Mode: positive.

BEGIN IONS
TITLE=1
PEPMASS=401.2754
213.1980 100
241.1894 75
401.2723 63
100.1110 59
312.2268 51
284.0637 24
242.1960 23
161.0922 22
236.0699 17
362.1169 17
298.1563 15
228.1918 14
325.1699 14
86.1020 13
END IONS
By mass alone: 161.0922 C6H13N2O3+. Formula: undetermined. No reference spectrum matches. RT 199 s.

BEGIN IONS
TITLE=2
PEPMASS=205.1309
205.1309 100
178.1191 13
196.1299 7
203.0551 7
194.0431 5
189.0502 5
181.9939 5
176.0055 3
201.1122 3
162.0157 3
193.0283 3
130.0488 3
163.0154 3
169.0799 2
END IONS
Ion formula C10H18N2NaO+; adduct and structure open. Another ion of the same compound would help confirm this. RT 204 s.

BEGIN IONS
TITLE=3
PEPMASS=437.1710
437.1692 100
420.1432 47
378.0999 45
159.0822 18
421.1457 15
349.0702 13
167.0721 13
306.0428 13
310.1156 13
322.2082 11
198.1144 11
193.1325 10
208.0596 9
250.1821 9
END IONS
Neutral losses: NH3 to 420.1432. Formula: undetermined. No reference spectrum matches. RT 205 s.

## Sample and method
Source: Mus musculus
Mass spectrometer: maXis
Preparation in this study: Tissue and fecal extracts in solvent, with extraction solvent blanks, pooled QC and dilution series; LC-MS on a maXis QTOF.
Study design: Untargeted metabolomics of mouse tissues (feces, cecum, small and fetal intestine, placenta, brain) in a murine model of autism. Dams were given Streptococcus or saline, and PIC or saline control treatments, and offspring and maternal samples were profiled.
Project: CalTech murine model autism study
